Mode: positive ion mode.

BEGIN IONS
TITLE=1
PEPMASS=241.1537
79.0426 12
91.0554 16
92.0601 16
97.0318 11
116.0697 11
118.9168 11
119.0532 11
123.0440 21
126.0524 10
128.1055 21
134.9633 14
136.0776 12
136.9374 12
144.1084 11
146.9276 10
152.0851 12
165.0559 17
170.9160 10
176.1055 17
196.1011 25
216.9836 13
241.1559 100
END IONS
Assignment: Ion formula probably C12H21N2O3+. This scan alone may not settle the call. RT 1.1 min.

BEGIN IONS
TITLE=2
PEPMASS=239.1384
85.0258 11
91.0607 12
94.0293 12 C5H4NO+
100.0715 8
103.0551 9 C8H7+
123.0440 100 C7H7O2+
128.1100 8
137.0547 9
138.0564 8
145.1062 7
165.0558 13 C9H9O3+
166.0529 9
169.9736 8
175.0450 8
179.1197 7
190.9265 8
194.0838 11
198.1113 7 C10H16NO3+
209.1044 9
221.0944 10
222.1122 44 C12H16NO3+
227.1202 8
END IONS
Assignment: Ion C12H19N2O3+, likely [M+H]+ of C12H18N2O3; structure open. (p = 0.78). RT 1.2 min.
Chance of each structure for C12H18N2O3 [M+H]+: N-(3-aminopropyl)-3-(3,4-dihydroxyphenyl)propanimidic acid, NCCCNC(=O)CCc1ccc(O)c(O)c1, p=0.19; not listed, p=0.81

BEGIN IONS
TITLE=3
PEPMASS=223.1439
84.9509 2
95.0172 3
98.9548 2
101.0236 14
107.0498 100 C7H7O+
108.0527 5
119.0424 5
120.0230 3
129.0190 4
130.0732 2
136.0753 11 C8H10NO+
143.0328 10
176.0752 3
198.9698 2
206.1178 7 C12H16NO2+
207.1396 2
END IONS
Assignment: Ion formula C12H19N2O2+; adduct and structure open. This scan alone may not settle the call. (p = 0.94). RT 1.4 min.

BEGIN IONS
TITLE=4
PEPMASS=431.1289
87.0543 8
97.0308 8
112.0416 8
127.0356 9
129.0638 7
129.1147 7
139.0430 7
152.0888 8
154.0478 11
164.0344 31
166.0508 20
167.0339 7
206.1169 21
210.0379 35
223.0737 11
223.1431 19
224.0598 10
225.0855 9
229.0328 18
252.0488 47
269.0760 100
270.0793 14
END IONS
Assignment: Mass differences fit C6H10O5 to 269.0760. By mass alone: 87.0543 C3H7N2O+. RT 1.4 min.

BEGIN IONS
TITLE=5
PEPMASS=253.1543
105.0315 3
110.9582 3
112.0900 4
117.9862 4
122.0604 3
123.0437 100 C7H7O2+
123.0820 4
124.0490 4
135.0568 4
137.0575 17
139.0395 3
148.0551 3
165.0538 20 C9H9O3+
166.0543 4
167.0529 3
169.0546 3
177.0580 4
192.0739 4
195.0143 4
236.1267 43 C13H18NO3+
237.1293 5
253.1535 3 C13H21N2O3+ (precursor)
END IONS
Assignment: Ion formula probably C13H21N2O3+. This scan alone may not settle the call. (p = 0.65). RT 1.5 min.

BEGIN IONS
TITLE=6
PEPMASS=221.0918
82.0655 9 C5H8N+
84.0789 10
103.0543 7 C8H7+
104.0493 18 C7H6N+
112.0774 8
120.0802 8
130.0643 63 C9H8N+
131.0668 28
132.0442 100 C8H6NO+
133.0475 14
134.0574 12
146.0549 8
148.0721 8
149.0852 7
157.0763 24 C10H9N2+
158.0585 62
159.0660 21
162.0542 9 C9H8NO2+
174.0194 8
175.0837 11
183.9202 7
184.0793 9
END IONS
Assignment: Ion C11H13N2O3+, likely [M+H]+ of C11H12N2O3; structure open. (p = 0.82). RT 1.6 min.
Chance of each structure for C11H12N2O3 [M+H]+: 2-hydroxy-tryptophan, NC(Cc1c(O)[nH]c2ccccc12)C(=O)O, p=0.20; Oxindolylalanine, NC(CC1C(=O)Nc2ccccc21)C(=O)O, p=0.15; not listed, p=0.65

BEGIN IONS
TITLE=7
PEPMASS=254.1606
84.0450 6 C4H6NO+
84.0790 5
98.0613 30
105.0367 6
107.0494 6 C7H7O+
123.0435 30 C7H7O2+
125.0693 33
126.0748 6
133.0507 5 C6H5N4+
136.0523 7
137.0569 7
153.0614 7
165.0563 9
166.0652 6
167.1156 34 C7H13N5+•
168.1240 8 C7H14N5+
174.0907 5
194.1279 7 C10H16N3O+
195.1129 100 C10H15N2O2+
196.1165 15
236.1254 9
254.1612 8 C11H20N5O2+ (precursor)
END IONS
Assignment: [M+H]+ of C11H19N5O2; a weak lead is Verpacamide A, NC(N)=NCCCC1NC(=O)C2CCCN2C1=O or something close to it. Likely class: Carboxylic acids and derivatives. This scan alone may not settle the call. (p = 0.62). RT 1.6 min.
Chance of each structure for C11H19N5O2 [M+H]+: Verpacamide A, NC(N)=NCCCC1NC(=O)C2CCCN2C1=O, p=0.62; not listed, p=0.38

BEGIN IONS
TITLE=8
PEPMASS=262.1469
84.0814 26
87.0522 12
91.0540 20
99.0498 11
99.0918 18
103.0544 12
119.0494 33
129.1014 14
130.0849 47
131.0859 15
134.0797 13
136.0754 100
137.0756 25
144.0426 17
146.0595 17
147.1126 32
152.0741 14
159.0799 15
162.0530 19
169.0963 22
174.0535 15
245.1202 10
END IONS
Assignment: Mass differences fit NH3 to 245.1202. By mass alone: 84.0814 C5H10N+. Commonly read as 84.0814 (lysine or pipecolate immonium), though other structures fit. RT 1.7 min.

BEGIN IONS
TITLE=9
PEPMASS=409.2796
100.0769 49 C5H10NO+
110.0741 8
123.0413 12
129.1041 13
130.0869 8 C6H12NO2+
165.0527 22 C7H7N3O2+•
167.0880 9
171.1492 31 C9H19N2O+
172.0696 10
172.1571 9
174.0693 9
178.1048 10
187.0943 12
197.0914 8 C9H13N2O3+
200.1570 8
219.1595 12
222.1100 100 C10H14N4O2+•
223.1160 19
271.1909 12 C15H27O4+
293.1859 49 C16H25N2O3+
294.1880 12
409.2810 9 C21H37N4O4+ (precursor)
END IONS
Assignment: Ion C21H37N4O4+, likely [M+H]+ of C21H36N4O4; structure open. Likely class: Phenols. This scan alone may not settle the call. (p = 0.81). RT 1.7 min.
Chance of each structure for C21H36N4O4 [M+H]+: CC(=O)NCCCNCCCCNCCCNC(=O)CCc1ccc(O)c(O)c1 (in silico), p=0.16; not listed, p=0.84

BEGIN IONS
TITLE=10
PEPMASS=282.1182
84.0830 5
86.0614 5
91.0550 5 C7H7+
101.0605 4 C5H9O2+
115.0374 5
119.0359 5 C5H3N4+
122.0728 4
129.1060 4
135.0338 5
136.0615 100 C5H6N5+
137.0623 13
139.0379 13
140.0471 5
141.1056 5
146.0611 8 C9H8NO+
147.0336 7
152.0565 5 C5H6N5O+
157.1297 5
167.0342 7
178.1365 5
220.0953 5
226.1551 4
END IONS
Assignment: Ion C11H16N5O4+, likely [M+H]+ of C11H15N5O4; structure open. This scan alone may not settle the call. (p = 0.73). RT 1.9 min.
Chance of each structure for C11H15N5O4 [M+H]+: 1-Methyladenosine, Cn1cnc2c(ncn2C2OC(CO)C(O)C2O)c1=N, p=0.06; Nc1nc(N)c2ccn(C3OC(CO)C(O)C3O)c2n1, p=0.04; not listed, p=0.90

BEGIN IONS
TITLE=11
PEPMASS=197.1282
79.0585 2
82.0710 3
84.0811 16 C5H10N+
91.0546 5 C7H7+
91.0757 4 C4H11O2+
93.0712 8
102.0467 5
103.0541 59 C8H7+
103.0859 3
104.0585 7
105.0652 3
113.0859 2
118.0670 5
119.0723 5
120.0807 100
121.0842 5
129.0480 3
129.1015 3
130.0862 19 C6H12NO2+
146.9637 3
147.1103 5
179.0906 2
END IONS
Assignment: [M+NH4]+ of C10H13NO2; a weak lead is Methyl l-phenylalaninate, COC(=O)C(N)Cc1ccccc1 or something close to it. (p = 0.52). RT 1.9 min.
Chance of each structure for C10H13NO2 [M+NH4]+: Methyl l-phenylalaninate, COC(=O)C(N)Cc1ccccc1, p=0.41; N-(2-hydroxy-2-phenylethyl)acetamide, CC(=O)NCC(O)c1ccccc1, p=0.04; not listed, p=0.55

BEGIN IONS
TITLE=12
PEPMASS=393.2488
84.0803 14 C5H10N+
102.0576 4
103.0500 4
112.0859 7 C5H10N3+
113.0732 4
117.1067 4
120.0811 100
121.0838 16
129.1007 10
130.0846 16
147.1122 28 C6H15N2O2+
148.1182 5
149.0212 12
163.0384 9 C9H7O3+
164.0421 7
219.1499 34 C13H19N2O+
220.1507 6
228.1667 4
246.1806 10 C11H24N3O3+
247.1739 4
311.1631 4
322.1828 5
END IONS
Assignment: [M+H]+ of C20H32N4O4; a weak lead is phenylalanylvalyllysine, CC(C)C(NC(=O)C(N)Cc1ccccc1)C(=O)NC(CCCCN)C(=O)O or something close to it. Likely class: Polypeptides. (p = 0.61). RT 1.9 min.
Chance of each structure for C20H32N4O4 [M+H]+: phenylalanylvalyllysine, CC(C)C(NC(=O)C(N)Cc1ccccc1)C(=O)NC(CCCCN)C(=O)O, p=0.61; not listed, p=0.39

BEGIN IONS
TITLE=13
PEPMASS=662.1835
78.0188 5 CH4NO3+
87.0121 7
95.0520 6
116.0118 14
130.0498 7 C5H8NO3+
144.0099 13
162.0219 50 C5H8NO3S+
163.0379 26
164.0459 9 C7H6N3O2+
165.0504 5 C4H9N2O5+
179.0481 92
180.0527 13
205.0653 6
233.0571 37 C11H9N2O4+
234.0591 6
245.0594 8
290.0744 8 C17H12N3S+
291.0631 13
308.0896 100
309.0925 15
310.0844 9
312.1379 5
END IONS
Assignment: Ion C26H36N3O15S+, likely [M+H]+ of C26H35N3O15S; structure open. Likely class: Carboxylic acids and derivatives. (p = 0.87). RT 2.0 min.

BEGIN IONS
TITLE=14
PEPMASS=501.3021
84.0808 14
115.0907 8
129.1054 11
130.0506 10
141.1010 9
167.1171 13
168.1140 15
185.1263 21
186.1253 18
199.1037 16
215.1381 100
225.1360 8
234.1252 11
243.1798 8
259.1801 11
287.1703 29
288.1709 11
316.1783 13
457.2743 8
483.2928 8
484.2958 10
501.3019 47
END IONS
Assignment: By mass alone: 130.0506 C5H8NO3+, 84.0808 C5H10N+. RT 2.1 min.

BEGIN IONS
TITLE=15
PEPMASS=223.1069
68.9551 4
72.9340 5
85.0829 8
91.0538 11 C7H7+
92.0577 6
93.0721 7
94.9590 4
96.9417 7
97.9703 7
98.0608 7 C5H8NO+
103.0549 29 C8H7+
104.0527 5
104.0669 5
107.0494 5 C7H7O+
120.0809 100
121.0824 15
123.9671 4
130.1118 5
131.0411 4
136.0732 5
198.9799 6
207.0023 4
END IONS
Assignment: Ion C11H15N2O3+, likely [M+H]+ of C11H14N2O3; structure open. Likely class: Carboxylic acids and derivatives. (p = 0.87). RT 2.1 min.
Chance of each structure for C11H14N2O3 [M+H]+: 2-acetamido-N-hydroxy-3-phenylpropanamide, CC(=O)NC(Cc1ccccc1)C(=O)NO, p=0.06; 2-(methylcarbamoylamino)-3-phenylpropanoic acid, CNC(=O)NC(Cc1ccccc1)C(=O)O, p=0.05; Glycyl-phenylalanine, NCC(=O)NC(Cc1ccccc1)C(=O)O, p=0.04; not listed, p=0.85

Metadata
Species: Solanum tuberosum
Mass spectrometer: maXis Impact
Preparation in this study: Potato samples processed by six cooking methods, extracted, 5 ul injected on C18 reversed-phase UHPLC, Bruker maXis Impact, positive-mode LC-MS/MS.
Sample: method: C18 reversed-phase, positive polarity, maXis Impact; material: potato tuber; treatment: Baked; flesh color: Purple; strain: Purple Majesty
Title: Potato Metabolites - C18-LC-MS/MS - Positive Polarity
